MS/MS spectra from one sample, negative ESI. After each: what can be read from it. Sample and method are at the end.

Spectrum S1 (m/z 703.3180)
- 59.0138|136 <C2H3O2->
- 71.0138|109 <C3H3O2->
- 89.0243|79 <C3H5O3->
- 99.0088|151 <C4H3O3->
- 101.0244|60 <C4H5O3->
- 125.0972|62 <C8H13O->
- 163.1128|68 <C11H15O->
- 181.1233|115 <C11H17O2->
- 197.1181|267 <C11H17O3->
- 199.1336|97 <C11H19O3->
- 207.1025|223 <C12H15O3->
- 225.1130|320 <C12H17O4->
- 243.1233|166
- 703.3177|999 <C33H51O16- precursor>
Call: C33H51O16-; most likely C33H52O16 as [M-H]-. No structure assigned. Energy setting: 27.5.

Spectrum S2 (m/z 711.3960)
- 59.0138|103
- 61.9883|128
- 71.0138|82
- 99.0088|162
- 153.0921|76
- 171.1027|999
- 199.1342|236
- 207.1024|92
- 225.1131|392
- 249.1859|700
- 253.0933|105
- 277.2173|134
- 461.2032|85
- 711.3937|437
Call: Small ions: 99.0088 C4H3O3-, 71.0138 C3H3O2-, 59.0138 C2H3O2-. Energy setting: 27.5.

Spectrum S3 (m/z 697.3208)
- 59.0138|347 <C2H3O2->
- 61.9882|53
- 71.0138|283 <C3H3O2->
- 85.0296|118 <C4H5O2->
- 89.0243|188 <C3H5O3->
- 101.0244|246 <C4H5O3->
- 113.0244|118 <C5H5O3->
- 119.0350|103 <C4H7O4->
- 161.0453|94 <C6H9O5->
- 465.2855|120
- 627.3386|226 <C32H51O12- loss of H3ClO2>
- 661.3438|999 <C32H53O14- loss of HCl>
- 662.3477|186
- 697.3215|185 <C32H54ClO14- precursor>
Call: Best ion formula, uncertain: C32H54ClO14-. Energy setting: 27.5.

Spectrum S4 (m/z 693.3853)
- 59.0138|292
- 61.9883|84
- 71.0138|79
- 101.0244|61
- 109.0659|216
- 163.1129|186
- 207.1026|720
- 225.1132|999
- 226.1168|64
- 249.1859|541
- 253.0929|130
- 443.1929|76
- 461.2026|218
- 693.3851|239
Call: Small ions: 163.1129 C11H15O-, 109.0659 C7H9O-, 101.0244 C4H5O3-, 71.0138 C3H3O2-, 59.0138 C2H3O2-. Energy setting: 27.5.

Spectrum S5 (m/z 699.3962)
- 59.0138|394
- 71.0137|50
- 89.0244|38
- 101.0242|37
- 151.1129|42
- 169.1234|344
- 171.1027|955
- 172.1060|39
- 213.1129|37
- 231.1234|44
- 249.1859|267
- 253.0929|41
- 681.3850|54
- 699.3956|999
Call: Small ions: 71.0137 C3H3O2-, 59.0138 C2H3O2-. Energy setting: 27.5.

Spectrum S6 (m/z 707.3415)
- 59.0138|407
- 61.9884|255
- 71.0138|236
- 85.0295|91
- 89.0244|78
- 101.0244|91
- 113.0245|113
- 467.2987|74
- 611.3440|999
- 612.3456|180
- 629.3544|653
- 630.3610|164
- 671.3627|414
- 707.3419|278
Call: Small ions: 113.0245 C5H5O3-, 101.0244 C4H5O3-, 89.0244 C3H5O3-, 85.0295 C4H5O2-, 71.0138 C3H3O2-, 59.0138 C2H3O2-. Energy setting: 27.5.

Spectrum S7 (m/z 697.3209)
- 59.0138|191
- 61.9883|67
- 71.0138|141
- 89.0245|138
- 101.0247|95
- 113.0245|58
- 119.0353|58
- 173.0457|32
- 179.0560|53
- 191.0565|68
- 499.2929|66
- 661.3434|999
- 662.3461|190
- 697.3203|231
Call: Best ion formula, uncertain: C32H54ClO14-. Energy setting: 27.5.

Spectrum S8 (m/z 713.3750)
- 59.0138|999 <C2H3O2->
- 71.0138|232 <C3H3O2->
- 73.0294|52 <C3H5O2->
- 85.0295|101 <C4H5O2->
- 89.0244|74 <C3H5O3->
- 101.0244|116 <C4H5O3->
- 113.0245|188 <C5H5O3->
- 124.0166|43
- 125.0245|57 <C6H5O3->
- 593.3330|112 <C32H49O10->
- 611.3431|477
- 612.3467|94
- 629.3539|159
- 671.3649|76 <C34H55O13- loss of C2H2O>
Call: C36H57O14-; most likely C36H58O14 as [M-H]-. No structure assigned. Energy setting: 27.5.

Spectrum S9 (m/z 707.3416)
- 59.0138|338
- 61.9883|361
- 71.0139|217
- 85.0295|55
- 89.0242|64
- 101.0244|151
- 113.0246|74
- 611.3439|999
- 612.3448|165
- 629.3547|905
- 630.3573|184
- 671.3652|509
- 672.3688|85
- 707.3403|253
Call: Mass differences fit HCl to 671.3652. Small ions: 113.0246 C5H5O3-, 101.0244 C4H5O3-, 89.0242 C3H5O3-, 85.0295 C4H5O2-, 71.0139 C3H3O2-, 59.0138 C2H3O2-. Energy setting: 27.5.

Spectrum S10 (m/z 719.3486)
- 59.0138|70 <C2H3O2->
- 61.9883|61
- 69.0344|49 <C4H5O->
- 71.0139|53 <C3H3O2->
- 101.0246|56 <C4H5O3->
- 161.0967|39
- 163.1132|49 <C11H15O->
- 179.1079|73 <C11H15O2->
- 197.1183|751 <C11H17O3->
- 209.1183|541 <C12H17O3->
- 210.1216|44
- 687.3229|999
- 688.3260|225
- 719.3502|261 <C34H55O16- precursor>
Call: Best ion formula, uncertain: C34H55O16-. Energy setting: 27.5.

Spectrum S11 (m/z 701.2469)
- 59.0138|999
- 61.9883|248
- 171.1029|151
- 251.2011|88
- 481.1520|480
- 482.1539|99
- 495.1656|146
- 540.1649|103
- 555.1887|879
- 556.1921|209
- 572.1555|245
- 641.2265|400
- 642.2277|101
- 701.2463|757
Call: Mass differences fit C2H4O2 to 641.2265, C6H10O4 to 555.1887. Small ions: 171.1029 C9H15O3-, 59.0138 C2H3O2-. Energy setting: 27.5.

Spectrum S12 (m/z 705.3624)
- 61.9884|94
- 78.9591|894 <O3P->
- 96.9696|77 <H2O4P->
- 152.9960|917 <C3H6O5P->
- 171.0061|125 <C3H8O6P->
- 197.1184|681 <C11H17O3->
- 241.1079|363
- 277.2172|543 <C18H29O2->
- 278.2202|56
- 377.0989|80
- 451.1389|165 <C18H28O11P->
- 469.1477|410
- 470.1509|55
- 705.3604|999 <C34H58O13P- precursor>
Call: Best ion formula, uncertain: C34H58O13P-. Energy setting: 27.5.

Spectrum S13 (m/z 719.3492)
- 60.9931|166 <CHO3->
- 87.0089|42 <C3H3O3->
- 88.9881|999 <C2HO4->
- 89.0244|210 <C3H5O3->
- 629.3546|101 <C32H53O12- loss of C2H2O4>
Call: Best ion formula, uncertain: C34H55O16-. Energy setting: 27.5.

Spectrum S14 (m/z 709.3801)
- 59.0138|81 <C2H3O2->
- 69.0345|45 <C4H5O->
- 71.0138|47 <C3H3O2->
- 89.0244|35
- 101.0245|40 <C4H5O3->
- 179.1078|73 <C11H15O2->
- 197.1183|876 <C11H17O3->
- 198.1217|54
- 241.1079|44
- 249.1857|222
- 253.0927|27
- 477.2003|34
- 709.3802|999 <C37H57O13- precursor>
Call: C37H57O13-; most likely C37H58O13 as [M-H]-. No structure assigned. Energy setting: 27.5.

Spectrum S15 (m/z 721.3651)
- 59.0137|58 <C2H3O2->
- 61.9883|227
- 99.0088|162 <C4H3O3->
- 125.0970|69 <C8H13O->
- 163.1129|106 <C11H15O->
- 181.1232|170 <C11H17O2->
- 199.1339|100 <C11H19O3->
- 207.1026|259 <C12H15O3->
- 209.1181|343 <C12H17O3->
- 225.1132|348 <C12H17O4->
- 243.1237|190 <C12H19O5->
- 479.2135|74 <C21H35O12->
- 689.3389|999 <C33H53O15- loss of CH4O>
- 690.3427|210
Call: Best ion formula, uncertain: C34H57O16-. Energy setting: 27.5.

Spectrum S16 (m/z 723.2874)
- 59.0138|218 <C2H3O2->
- 61.9883|61
- 71.0138|142 <C3H3O2->
- 85.0295|70 <C4H5O2->
- 89.0244|136 <C3H5O3->
- 93.0348|47 <C6H5O->
- 96.9602|72
- 101.0244|97 <C4H5O3->
- 113.0244|54 <C5H5O3->
- 119.0350|75 <C4H7O4->
- 191.0560|999 <C7H11O6->
- 192.0594|42
- 337.0925|242
- 337.1502|651
Call: Best ion formula, uncertain: C35H47O16-. Energy setting: 27.5.

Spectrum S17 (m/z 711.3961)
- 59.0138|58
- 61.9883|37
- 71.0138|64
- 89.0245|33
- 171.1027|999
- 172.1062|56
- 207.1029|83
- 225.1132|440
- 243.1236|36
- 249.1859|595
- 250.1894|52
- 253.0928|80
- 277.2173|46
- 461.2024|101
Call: Small ions: 71.0138 C3H3O2-, 59.0138 C2H3O2-. Energy setting: 27.5.

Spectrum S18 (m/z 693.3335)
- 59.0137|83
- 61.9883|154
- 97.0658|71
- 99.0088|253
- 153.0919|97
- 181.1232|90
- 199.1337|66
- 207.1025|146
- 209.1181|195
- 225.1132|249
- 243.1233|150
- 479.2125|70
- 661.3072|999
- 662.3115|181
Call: Small ions: 99.0088 C4H3O3-, 97.0658 C6H9O-, 59.0137 C2H3O2-. Energy setting: 27.5.

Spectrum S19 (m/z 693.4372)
- 59.0138|999 <C2H3O2->
- 61.9883|106
- 109.0660|34
- 207.1026|92 <C12H15O3->
- 225.1133|86 <C12H17O4->
- 249.1859|69 <C16H25O2->
Call: Best ion formula, uncertain: C42H61O8-. Energy setting: 27.5.

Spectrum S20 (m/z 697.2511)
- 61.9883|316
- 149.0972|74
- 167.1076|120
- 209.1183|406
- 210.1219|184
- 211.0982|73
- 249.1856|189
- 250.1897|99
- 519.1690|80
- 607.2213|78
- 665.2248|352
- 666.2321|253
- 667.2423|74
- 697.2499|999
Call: Mass differences fit CH2O to 667.2423. Energy setting: 27.5.

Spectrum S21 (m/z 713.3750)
- 59.0138|999 <C2H3O2->
- 71.0138|214 <C3H3O2->
- 73.0294|55 <C3H5O2->
- 85.0295|113 <C4H5O2->
- 89.0245|75 <C3H5O3->
- 101.0244|104 <C4H5O3->
- 113.0245|178 <C5H5O3->
- 125.0245|50 <C6H5O3->
- 143.0349|43 <C6H7O4->
- 593.3329|115 <C32H49O10->
- 611.3433|460
- 612.3463|108
- 629.3537|173
- 671.3638|74
Call: C36H57O14-; most likely C36H58O14 as [M-H]-. No structure assigned. Energy setting: 27.5.

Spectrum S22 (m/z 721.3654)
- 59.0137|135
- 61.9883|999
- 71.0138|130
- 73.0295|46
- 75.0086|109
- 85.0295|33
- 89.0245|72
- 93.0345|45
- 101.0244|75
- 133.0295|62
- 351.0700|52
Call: Small ions: 101.0244 C4H5O3-, 89.0245 C3H5O3-, 75.0086 C2H3O3-, 71.0138 C3H3O2-, 59.0137 C2H3O2-. Energy setting: 27.5.

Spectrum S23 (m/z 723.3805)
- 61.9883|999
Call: Candidate ion formulas, none certain: C47H51N2O5-, score 0.28. Energy setting: 27.5.

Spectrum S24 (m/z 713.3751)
- 59.0138|999 <C2H3O2->
- 71.0138|234 <C3H3O2->
- 73.0294|52 <C3H5O2->
- 85.0295|113 <C4H5O2->
- 89.0244|82 <C3H5O3->
- 101.0244|112 <C4H5O3->
- 113.0245|189 <C5H5O3->
- 124.0167|44
- 125.0245|57 <C6H5O3->
- 593.3331|96 <C32H49O10->
- 611.3431|437
- 612.3466|84
- 629.3538|167
- 671.3648|69 <C34H55O13- loss of C2H2O>
Call: C36H57O14-; most likely C36H58O14 as [M-H]-. No structure assigned. Energy setting: 27.5.

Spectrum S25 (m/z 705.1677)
- 61.9883|77
- 85.0295|121 <C4H5O2->
- 87.0088|84 <C3H3O3->
- 93.0346|295 <C6H5O->
- 133.0297|130 <C8H5O2->
- 135.0452|67 <C8H7O2->
- 161.0245|475 <C9H5O3->
- 173.0455|128 <C7H9O5->
- 177.0194|60 <C9H5O4->
- 191.0562|801 <C7H11O6->
- 339.0507|253
- 351.0720|101 <C16H15O9->
- 513.1036|999 <C25H21O12->
- 514.1071|150
Call: Best ion formula, uncertain: C32H33O18-. Energy setting: 27.5.

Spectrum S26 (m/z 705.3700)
- 59.0137|284 <C2H3O2->
- 61.9883|999
- 71.0139|249 <C3H3O2->
- 89.0245|117 <C3H5O3->
- 101.0245|192 <C4H5O3->
- 197.1183|122 <C11H17O3->
- 199.1337|312 <C11H19O3->
- 207.1026|157 <C12H15O3->
- 225.1125|223
- 243.1236|125 <C12H19O5->
- 645.3495|294 <C32H53O13- loss of C2H4O2>
- 661.3438|133 <C32H53O14- loss of C2H4O>
- 669.4063|170
- 687.3196|148
Call: Best ion formula, uncertain: C34H57O15-. Energy setting: 27.5.

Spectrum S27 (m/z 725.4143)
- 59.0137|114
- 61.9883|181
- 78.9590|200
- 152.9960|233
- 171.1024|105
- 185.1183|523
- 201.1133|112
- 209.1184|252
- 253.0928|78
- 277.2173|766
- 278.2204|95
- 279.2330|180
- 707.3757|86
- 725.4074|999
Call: Small ions: 59.0137 C2H3O2-. Energy setting: 27.5.

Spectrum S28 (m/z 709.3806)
- 59.0138|194 <C2H3O2->
- 61.9883|109
- 78.9589|48
- 95.0501|48 <C6H7O->
- 97.0658|91 <C6H9O->
- 101.0245|49 <C4H5O3->
- 123.0818|192 <C8H11O->
- 133.0660|54 <C9H9O->
- 151.0765|108 <C9H11O2->
- 169.0871|278 <C9H13O3->
- 209.1183|44 <C12H17O3->
- 277.2173|581 <C18H29O2->
- 278.2217|75
- 709.3810|999 <C37H57O13- precursor>
Call: Best ion formula, uncertain: C37H57O13-. Energy setting: 27.5.

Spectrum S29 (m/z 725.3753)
- 59.0138|183 <C2H3O2->
- 61.9883|39
- 71.0138|54 <C3H3O2->
- 101.0245|39 <C4H5O3->
- 161.0975|34
- 179.1077|60 <C11H15O2->
- 197.1182|857 <C11H17O3->
- 198.1216|59
- 207.1385|51
- 241.1088|34
- 247.1699|48
- 253.0926|37
- 265.1812|55 <C16H25O3->
- 725.3751|999 <C37H57O14- precursor>
Call: C37H57O14-; most likely C37H58O14 as [M-H]-. No structure assigned. Energy setting: 27.5.

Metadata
Organism listed for the study: Lycium chinense
Instrument: Q Exactive
Study: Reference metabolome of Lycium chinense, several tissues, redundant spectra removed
